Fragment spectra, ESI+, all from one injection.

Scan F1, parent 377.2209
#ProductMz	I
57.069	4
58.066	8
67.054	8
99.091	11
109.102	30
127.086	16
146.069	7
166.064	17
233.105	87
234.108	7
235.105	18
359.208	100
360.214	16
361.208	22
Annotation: Fragments with one fitting formula: 109.102 C8H13+, 99.091 C5H11N2+, 67.054 C5H7+, 58.066 C3H8N+. Formula candidates: C17H34N2O5P+ (score 0.10, explains 66%). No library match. Retention time: 7.7 min.

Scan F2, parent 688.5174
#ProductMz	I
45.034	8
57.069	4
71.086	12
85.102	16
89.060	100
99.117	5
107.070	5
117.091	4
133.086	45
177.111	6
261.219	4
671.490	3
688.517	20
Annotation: [M+NH4]+ of C34H70O12; a weak lead is CCCCCCCCCCCCOCCOCCOCCOCCOCCOCCOCCOCCOCCOCCOCCO or something close to it. Retention time: 10.4 min.
Annotated peaks: 45.034: C2H5O+ | 71.086: C5H11+ | 85.102: C6H13+ | 89.060: C4H9O2+ | 99.117: C7H15+ | 107.070: C4H11O3+ | 117.091: C6H13O2+ | 133.086: C6H13O3+ | 688.517: C34H74NO12+ (precursor)
Possible structures for C34H70O12 [M+NH4]+ (probability): CCCCCCCCCCCCOCCOCCOCCOCCOCCOCCOCCOCCOCCOCCOCCO: 0.56 | not listed: 0.44

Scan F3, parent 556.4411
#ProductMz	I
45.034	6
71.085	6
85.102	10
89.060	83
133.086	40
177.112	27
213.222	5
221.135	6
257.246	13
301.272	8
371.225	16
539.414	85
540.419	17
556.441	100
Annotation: [M+NH4]+ of C28H58O9; a weak lead is Octaethylene glycol monododecyl ether, CCCCCCCCCCCCOCCOCCOCCOCCOCCOCCOCCOCCO or something close to it. Retention time: 10.5 min.
Annotated peaks: 45.034: C2H5O+ | 71.085: C5H11+ | 85.102: C6H13+ | 89.060: C4H9O2+ | 133.086: C6H13O3+ | 177.112: C8H17O4+ | 213.222: C14H29O+ | 257.246: C16H33O2+ | 301.272: C18H37O3+ | 371.225: C16H35O9+ (loss of C12H27N) | 539.414: C28H59O9+ (loss of NH3) | 556.441: C28H62NO9+ (precursor)
Possible structures for C28H58O9 [M+NH4]+ (probability): Octaethylene glycol monododecyl ether, CCCCCCCCCCCCOCCOCCOCCOCCOCCOCCOCCOCCO: 0.63 | not listed: 0.37

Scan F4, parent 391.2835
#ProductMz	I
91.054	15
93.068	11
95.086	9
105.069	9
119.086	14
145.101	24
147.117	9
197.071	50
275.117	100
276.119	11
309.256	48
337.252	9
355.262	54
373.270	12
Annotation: Composition C24H39O4+; not identified further. Retention time: 8.7 min.

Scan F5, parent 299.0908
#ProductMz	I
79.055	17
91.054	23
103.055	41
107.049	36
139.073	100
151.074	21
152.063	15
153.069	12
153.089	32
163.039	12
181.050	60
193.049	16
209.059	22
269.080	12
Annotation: C17H15O5+; most likely C17H14O5 as [M+H]+. No structure assigned. Retention time: 7.7 min.
Annotated peaks: 79.055: C6H7+ | 91.054: C7H7+ | 103.055: C8H7+ (loss of C9H8O5) | 107.049: C7H7O+ (loss of C10H8O4) | 152.063: C12H8+• | 163.039: C9H7O3+ (loss of C8H8O2) | 181.050: C9H9O4+ (loss of C8H6O) | 193.049: C10H9O4+ (loss of C7H6O) | 209.059: C14H9O2+ (loss of C3H6O3) | 269.080: C16H13O4+ (loss of CH2O)

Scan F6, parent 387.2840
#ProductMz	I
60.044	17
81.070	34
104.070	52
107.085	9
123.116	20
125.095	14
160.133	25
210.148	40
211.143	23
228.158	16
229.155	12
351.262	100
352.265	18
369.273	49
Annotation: Best ion formula, uncertain: C20H39N2O5+. Another ion of the same compound would help confirm this. Retention time: 8.1 min.
Annotated peaks: 60.044: C2H6NO+ | 81.070: C6H9+ | 104.070: C4H10NO2+ | 107.085: C8H11+ | 123.116: C9H15+ | 125.095: C8H13O+ | 160.133: C8H18NO2+ | 211.143: C11H19N2O2+ (loss of C9H20O3) | 229.155: C11H21N2O3+ (loss of C9H18O2) | 351.262: C20H35N2O3+ (loss of 2 H2O) | 369.273: C20H37N2O4+ (loss of H2O)

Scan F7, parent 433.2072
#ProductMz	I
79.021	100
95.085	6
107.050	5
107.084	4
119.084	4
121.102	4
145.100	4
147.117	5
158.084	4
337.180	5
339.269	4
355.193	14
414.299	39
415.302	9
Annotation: Fragments with one fitting formula: 147.117 C11H15+, 107.050 C7H7O+, 95.085 C7H11+. Formula: undetermined. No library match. Retention time: 8.5 min.

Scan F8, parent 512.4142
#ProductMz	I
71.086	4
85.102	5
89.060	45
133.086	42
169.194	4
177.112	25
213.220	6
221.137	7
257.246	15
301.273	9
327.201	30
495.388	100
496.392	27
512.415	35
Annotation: [M+NH4]+ of C26H54O8; a weak lead is Dodecylheptaglycol, CCCCCCCCCCCCOCCOCCOCCOCCOCCOCCOCCO or something close to it. Retention time: 10.5 min.
Annotated peaks: 71.086: C5H11+ | 85.102: C6H13+ | 89.060: C4H9O2+ | 133.086: C6H13O3+ | 177.112: C8H17O4+ | 257.246: C16H33O2+ | 327.201: C14H31O8+ (loss of C12H27N) | 495.388: C26H55O8+ (loss of NH3) | 512.415: C26H58NO8+ (precursor)
Possible structures for C26H54O8 [M+NH4]+ (probability): Dodecylheptaglycol, CCCCCCCCCCCCOCCOCCOCCOCCOCCOCCOCCO: 0.69 | not listed: 0.31

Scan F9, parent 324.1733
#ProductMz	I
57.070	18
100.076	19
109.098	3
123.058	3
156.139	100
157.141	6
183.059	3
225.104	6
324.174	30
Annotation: Formula candidates: C16H26N3O2S+ (score 0.61, explains 77%). If right, neutral C16H25N3O2S, [M+H]+. Under C16H26N3O2S+: assigned ions: 156.139 C9H18NO+, 100.076 C5H10NO+, 57.070 C4H9+. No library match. Retention time: 8.6 min.

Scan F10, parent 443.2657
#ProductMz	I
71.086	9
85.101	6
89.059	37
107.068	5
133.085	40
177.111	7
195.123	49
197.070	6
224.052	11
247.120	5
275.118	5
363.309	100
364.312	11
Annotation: Likely CCCCCCCCCCCCOCCOCCOCCOCCOS(=O)(=O)O or a close isomer (C20H42O8S, [M+H]+). Retention time: 9.9 min.
Annotated peaks: 71.086: C5H11+ | 85.101: C6H13+ | 89.059: C4H9O2+ | 133.085: C6H13O3+ | 177.111: C8H17O4+ | 195.123: C8H19O5+ | 363.309: C20H43O5+ (loss of SO3)
Possible structures for C20H42O8S [M+H]+ (probability): CCCCCCCCCCCCOCCOCCOCCOCCOS(=O)(=O)O: 0.71 | not listed: 0.29

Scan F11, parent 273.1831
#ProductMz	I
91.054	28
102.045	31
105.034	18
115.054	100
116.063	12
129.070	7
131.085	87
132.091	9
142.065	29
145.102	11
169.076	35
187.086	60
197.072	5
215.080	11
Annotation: C18H25O2+; most likely C18H24O2 as [M+H]+. No structure assigned. A better scan would help confirm this. Retention time: 9.1 min.
Annotated peaks: 91.054: C7H7+ (loss of C11H18O2) | 105.034: C7H5O+ (loss of C11H20O) | 115.054: C9H7+ (loss of C9H18O2) | 116.063: C9H8+• | 129.070: C10H9+ (loss of C8H16O2) | 131.085: C10H11+ (loss of C8H14O2) | 145.102: C11H13+ (loss of C7H12O2)

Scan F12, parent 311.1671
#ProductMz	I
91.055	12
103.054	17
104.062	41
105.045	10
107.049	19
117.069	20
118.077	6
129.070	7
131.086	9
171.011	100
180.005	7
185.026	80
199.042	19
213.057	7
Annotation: Formula candidates: C17H27O3S+ (score 0.83, explains 87%). Under C17H27O3S+: fragment formulas: 213.057 C10H13O3S+, 199.042 C9H11O3S+, 185.026 C8H9O3S+, 171.011 C7H7O3S+, 131.086 C10H11+, 129.070 C10H9+, 117.069 C9H9+, 107.049 C7H7O+, 103.054 C8H7+, 91.055 C7H7+. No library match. Retention time: 7.7 min.

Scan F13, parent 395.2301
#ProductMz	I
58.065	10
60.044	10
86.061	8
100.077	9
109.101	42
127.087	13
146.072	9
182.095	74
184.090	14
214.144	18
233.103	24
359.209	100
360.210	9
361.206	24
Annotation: Neutral losses: 2 H2O to 359.209. Fragments with one fitting formula: 127.087 C6H11N2O+, 109.101 C8H13+, 86.061 C4H8NO+, 60.044 C2H6NO+, 58.065 C3H8N+. Formula: undetermined. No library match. Retention time: 7.7 min.

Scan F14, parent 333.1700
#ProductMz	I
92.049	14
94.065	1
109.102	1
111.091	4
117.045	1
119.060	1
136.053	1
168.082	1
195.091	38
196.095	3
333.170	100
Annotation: Fragments with one fitting formula: 111.091 C6H11N2+, 92.049 C6H6N+. Formula: undetermined. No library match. Retention time: 8.7 min.

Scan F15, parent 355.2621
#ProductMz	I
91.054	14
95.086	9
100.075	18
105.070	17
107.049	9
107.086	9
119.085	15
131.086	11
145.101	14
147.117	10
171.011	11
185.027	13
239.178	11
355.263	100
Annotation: Composition C24H35O2+; not identified further. Retention time: 8.3 min.
Annotated peaks: 91.054: C7H7+ | 95.086: C7H11+ | 105.070: C8H9+ | 107.049: C7H7O+ | 107.086: C8H11+ | 119.085: C9H11+ | 131.086: C10H11+ | 145.101: C11H13+ | 147.117: C11H15+ | 239.178: C18H23+ (loss of C6H12O2) | 355.263: C24H35O2+ (precursor)
Possible structures for C24H38O4 [M+H-2H2O]+ (probability): Apocholic acid, CC(CCC(=O)O)C1CCC2=C3CCC4CC(O)CCC4(C)C3CC(O)C21C: 0.12 | not listed: 0.88

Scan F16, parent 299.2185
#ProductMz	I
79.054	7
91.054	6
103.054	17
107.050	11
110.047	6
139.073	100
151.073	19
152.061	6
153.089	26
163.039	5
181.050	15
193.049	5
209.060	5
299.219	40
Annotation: Best ion formula, uncertain: C13H27N6O2+. A better scan would help confirm this. Retention time: 7.7 min.
Annotated peaks: 79.054: C6H7+ | 91.054: C7H7+ | 103.054: C8H7+ (loss of C5H20N6O2) | 107.050: C7H7O+ (loss of C6H20N6O) | 299.219: C13H27N6O2+ (precursor)
Possible structures for C13H26N6O2 [M+H]+ (probability): 2-N,4-N-bis(butoxymethyl)-1,3,5-triazine-2,4,6-triamine, CCCCOCNc1nc(N)nc(NCOCCCC)n1: 0.23 | 2-N,2-N-bis(butoxymethyl)-1,3,5-triazine-2,4,6-triamine, CCCCOCN(COCCCC)c1nc(N)nc(N)n1: 0.12 | not listed: 0.65

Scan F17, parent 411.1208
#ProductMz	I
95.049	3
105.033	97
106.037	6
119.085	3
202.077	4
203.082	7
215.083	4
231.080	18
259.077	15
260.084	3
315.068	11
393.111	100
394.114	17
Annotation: Neutral losses: H2O to 393.111. Formula candidates: C21H20ClN4O3+ (score 0.12, explains 92%). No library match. Retention time: 9.3 min.

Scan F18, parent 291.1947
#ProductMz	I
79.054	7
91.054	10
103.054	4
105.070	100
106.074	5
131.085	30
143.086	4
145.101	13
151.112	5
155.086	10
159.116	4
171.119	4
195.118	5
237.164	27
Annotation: C18H27O3+; most likely C18H26O3 as [M+H]+. No structure assigned. Retention time: 8.8 min.
Annotated peaks: 79.054: C6H7+ | 91.054: C7H7+ | 105.070: C8H9+ (loss of C10H18O3) | 131.085: C10H11+ (loss of C8H16O3) | 145.101: C11H13+ (loss of C7H14O3) | 151.112: C10H15O+ (loss of C8H12O2) | 155.086: C12H11+ (loss of C6H16O3) | 159.116: C12H15+ (loss of C6H12O3) | 237.164: C18H21+ (loss of 3 H2O)

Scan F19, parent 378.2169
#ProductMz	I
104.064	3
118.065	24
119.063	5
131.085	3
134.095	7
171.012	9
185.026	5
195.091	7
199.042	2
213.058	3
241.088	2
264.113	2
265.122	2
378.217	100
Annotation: Best ion formula, uncertain: C23H28N3O2+. Retention time: 8.3 min.
Annotated peaks: 118.065: C8H8N+ | 131.085: C10H11+ | 195.091: C13H11N2+ (loss of C10H17NO2) | 264.113: C16H14N3O+ (loss of C7H14O) | 265.122: C18H17O2+ (loss of C5H11N3) | 378.217: C23H28N3O2+ (precursor)

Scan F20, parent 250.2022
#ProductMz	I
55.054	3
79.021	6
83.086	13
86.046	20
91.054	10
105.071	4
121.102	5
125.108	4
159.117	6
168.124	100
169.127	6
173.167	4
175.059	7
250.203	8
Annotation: Formula candidates: C13H24N5+ (score 0.77, explains 72%). If right, neutral C13H23N5, [M+H]+. Under C13H24N5+: fragment formulas: 168.124 C7H14N5+, 125.108 C7H13N2+, 121.102 C9H13+, 91.054 C7H7+, 83.086 C6H11+. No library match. Retention time: 8.5 min.

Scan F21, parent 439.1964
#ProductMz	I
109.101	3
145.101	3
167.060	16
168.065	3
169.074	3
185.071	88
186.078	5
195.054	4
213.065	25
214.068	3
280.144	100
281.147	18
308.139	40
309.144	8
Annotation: C23H27N4O5+; most likely C23H26N4O5 as [M+H]+. No structure assigned. Retention time: 8.2 min.
Annotated peaks: 167.060: C11H7N2+ | 185.071: C11H9N2O+ | 195.054: C12H7N2O+ | 213.065: C12H9N2O2+ | 280.144: C17H18N3O+ (loss of C6H9NO4) | 308.139: C18H18N3O2+ (loss of C5H9NO3)

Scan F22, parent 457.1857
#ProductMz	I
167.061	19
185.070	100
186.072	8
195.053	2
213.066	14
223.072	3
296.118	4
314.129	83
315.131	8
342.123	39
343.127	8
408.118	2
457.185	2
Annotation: Formula: undetermined. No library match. Retention time: 8.7 min.

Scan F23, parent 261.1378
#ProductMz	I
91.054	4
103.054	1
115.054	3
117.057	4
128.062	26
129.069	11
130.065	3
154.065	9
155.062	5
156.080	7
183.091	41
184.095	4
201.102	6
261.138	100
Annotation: [M+H]+ of C18H16N2; a weak lead is 2,5-dibenzylpyrazine, c1ccc(Cc2cnc(Cc3ccccc3)cn2)cc1 or something close to it. Retention time: 9.0 min.
Annotated peaks: 91.054: C7H7+ (loss of C11H10N2) | 115.054: C9H7+ (loss of C9H10N2) | 128.062: C10H8+• | 154.065: C11H8N+ (loss of C7H9N) | 156.080: C11H10N+ (loss of C7H7N) | 183.091: C12H11N2+ (loss of C6H6) | 261.138: C18H17N2+ (precursor)
Possible structures for C18H16N2 [M+H]+ (probability): 2,5-dibenzylpyrazine, c1ccc(Cc2cnc(Cc3ccccc3)cn2)cc1: 0.37 | 4,6-dibenzylpyrimidine, c1ccc(Cc2cc(Cc3ccccc3)ncn2)cc1: 0.04 | not listed: 0.59

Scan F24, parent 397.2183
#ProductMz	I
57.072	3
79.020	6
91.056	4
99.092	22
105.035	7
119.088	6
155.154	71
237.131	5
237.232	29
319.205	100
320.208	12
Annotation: Fragments with one fitting formula: 155.154 C9H19N2+, 99.092 C5H11N2+. Formula: undetermined. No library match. Retention time: 8.6 min.

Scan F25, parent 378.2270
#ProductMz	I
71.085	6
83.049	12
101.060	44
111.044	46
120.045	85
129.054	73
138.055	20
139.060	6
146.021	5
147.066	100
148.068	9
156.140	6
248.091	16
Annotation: Best ion formula, uncertain: C21H32NO5+. Retention time: 9.8 min.
Annotated peaks: 71.085: C5H11+ | 83.049: C5H7O+ | 101.060: C5H9O2+ | 111.044: C6H7O2+ | 120.045: C7H6NO+ | 129.054: C6H9O3+ | 138.055: C7H8NO2+ | 147.066: C6H11O4+ | 248.091: C13H14NO4+ (loss of C8H18O)

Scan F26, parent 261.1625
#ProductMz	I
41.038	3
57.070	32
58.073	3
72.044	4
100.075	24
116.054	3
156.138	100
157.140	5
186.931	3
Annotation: Formula candidates: C12H25N2O2S+ (score 0.82, explains 76%). If right, neutral C12H24N2O2S, [M+H]+. Under C12H25N2O2S+: fragment formulas: 156.138 C9H18NO+, 100.075 C5H10NO+, 72.044 C3H6NO+, 57.070 C4H9+. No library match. Retention time: 8.8 min.

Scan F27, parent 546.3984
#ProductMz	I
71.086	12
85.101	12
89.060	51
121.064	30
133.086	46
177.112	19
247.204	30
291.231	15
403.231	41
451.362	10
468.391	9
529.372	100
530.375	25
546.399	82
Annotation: [M+NH4]+ of C29H52O8; a weak lead is CCCCCCCCCc1ccc(OCCOCCOCCOCCOCCOCCOCCO)cc1 or something close to it. Retention time: 10.2 min.
Annotated peaks: 71.086: C5H11+ | 85.101: C6H13+ | 121.064: C8H9O+ | 247.204: C17H27O+ | 291.231: C19H31O2+ | 403.231: C20H35O8+ (loss of C9H21N) | 451.362: C24H51O7+ (loss of C5H5NO) | 529.372: C29H53O8+ (loss of NH3) | 546.399: C29H56NO8+ (precursor)
Possible structures for C29H52O8 [M+NH4]+ (probability): CCCCCCCCCc1ccc(OCCOCCOCCOCCOCCOCCOCCO)cc1: 0.22 | CCCCCCC(C)(C)c1ccc(OCCOCCOCCOCCOCCOCCOCCO)cc1: 0.18 | not listed: 0.60

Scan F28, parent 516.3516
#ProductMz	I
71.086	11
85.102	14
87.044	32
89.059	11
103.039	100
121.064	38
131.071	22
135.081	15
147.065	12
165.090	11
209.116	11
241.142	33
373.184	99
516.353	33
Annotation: [M+NH4]+ of C27H46O8; a weak lead is CCCCCCCCCc1ccc(OCCOCCOCCOCCOCCOCC(=O)O)cc1 or something close to it. Retention time: 10.2 min.
Annotated peaks: 71.086: C5H11+ | 87.044: C4H7O2+ | 103.039: C4H7O3+ | 121.064: C8H9O+ | 131.071: C6H11O3+ | 135.081: C9H11O+ | 147.065: C6H11O4+ | 165.090: C10H13O2+ | 209.116: C12H17O3+ | 241.142: C13H21O4+ | 373.184: C18H29O8+ (loss of C9H21N) | 516.353: C27H50NO8+ (precursor)
Possible structures for C27H46O8 [M+NH4]+ (probability): CCCCCCCCCc1ccc(OCCOCCOCCOCCOCCOCC(=O)O)cc1: 0.42 | CCC(C)CCC(CC)c1ccc(OCCOCCOCCOCCOCCOCC(=O)O)cc1: 0.08 | not listed: 0.50

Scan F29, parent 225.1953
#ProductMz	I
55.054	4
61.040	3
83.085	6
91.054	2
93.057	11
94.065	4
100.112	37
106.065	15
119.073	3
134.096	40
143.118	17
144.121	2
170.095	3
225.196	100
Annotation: Composition C13H25N2O+; not identified further. Retention time: 10.1 min.
Annotated peaks: 55.054: C4H7+ (loss of C9H18N2O) | 83.085: C6H11+ (loss of C7H14N2O) | 91.054: C7H7+ (loss of C6H18N2O) | 93.057: C6H7N+• | 94.065: C6H8N+ (loss of C7H17NO) | 100.112: C6H14N+ (loss of C7H11NO) | 106.065: C7H8N+ (loss of C6H17NO) | 143.118: C7H15N2O+ (loss of C6H10) | 225.196: C13H25N2O+ (precursor)

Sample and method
Organism: Streptomyces sp. BRA-346
MS platform: ESI-qQTOF Impact II
Run details: dose: 50 uM; treatment: sodium butyrate; medium: A1 medium
Dataset: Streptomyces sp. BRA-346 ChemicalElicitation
Keywords: Marine Bacteria, Chemical Elicitation, Epoxyketone peptides, Proteasome inhibitors, Metabolomics, NP3_MS_Workflow
Accession: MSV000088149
